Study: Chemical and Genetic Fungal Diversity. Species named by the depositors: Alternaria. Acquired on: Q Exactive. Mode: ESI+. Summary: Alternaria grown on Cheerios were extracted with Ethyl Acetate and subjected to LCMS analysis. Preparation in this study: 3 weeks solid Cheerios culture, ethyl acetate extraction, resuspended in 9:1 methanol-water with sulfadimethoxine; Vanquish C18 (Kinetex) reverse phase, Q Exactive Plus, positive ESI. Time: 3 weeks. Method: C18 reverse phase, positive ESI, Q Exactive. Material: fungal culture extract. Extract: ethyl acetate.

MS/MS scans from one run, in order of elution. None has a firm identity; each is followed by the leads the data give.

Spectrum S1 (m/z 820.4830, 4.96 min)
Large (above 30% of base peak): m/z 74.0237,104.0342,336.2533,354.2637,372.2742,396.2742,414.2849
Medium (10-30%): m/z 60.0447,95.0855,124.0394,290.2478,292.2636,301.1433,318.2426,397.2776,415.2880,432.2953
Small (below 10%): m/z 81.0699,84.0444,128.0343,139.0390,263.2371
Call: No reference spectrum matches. Formula: undetermined. Fragments with one fitting formula: 139.0390 C7H7O3+, 128.0343 C5H6NO3+, 124.0394 C6H6NO2+, 104.0342 C3H6NO3+, 95.0855 C7H11+, 84.0444 C4H6NO+, 81.0699 C6H9+, 74.0237 C2H4NO2+, 60.0447 C2H6NO+.

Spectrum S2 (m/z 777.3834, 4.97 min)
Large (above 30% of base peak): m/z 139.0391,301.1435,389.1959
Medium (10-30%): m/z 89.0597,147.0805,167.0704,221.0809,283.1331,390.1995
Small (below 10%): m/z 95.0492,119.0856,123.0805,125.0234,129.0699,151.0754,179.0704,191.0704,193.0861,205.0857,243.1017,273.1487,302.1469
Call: Best ion formula, uncertain: C44H57O12+. Another ion of the same compound would help confirm this.
Peaks: m/z 95.0492 C6H7O+; m/z 119.0856 C9H11+; m/z 123.0805 C8H11O+; m/z 125.0234 C6H5O3+; m/z 129.0699 C10H9+; m/z 139.0391 C7H7O3+; m/z 147.0805 C10H11O+; m/z 151.0754 C9H11O2+; m/z 167.0704 C9H11O3+; m/z 179.0704 C10H11O3+; m/z 191.0704 C11H11O3+; m/z 193.0861 C11H13O3+; m/z 205.0857 C12H13O3+; m/z 221.0809 C12H13O4+; m/z 243.1017 C15H15O3+; m/z 273.1487 C17H21O3+; m/z 283.1331 C18H19O3+; m/z 301.1435 C18H21O4+; m/z 389.1959 C22H29O6+

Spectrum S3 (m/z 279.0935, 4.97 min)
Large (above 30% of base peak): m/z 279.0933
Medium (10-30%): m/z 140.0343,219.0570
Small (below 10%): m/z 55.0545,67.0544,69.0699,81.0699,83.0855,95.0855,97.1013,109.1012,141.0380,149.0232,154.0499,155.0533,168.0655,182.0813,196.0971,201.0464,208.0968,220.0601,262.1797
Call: Best ion formula, uncertain: C18H16OP+. This scan alone may not settle the call.
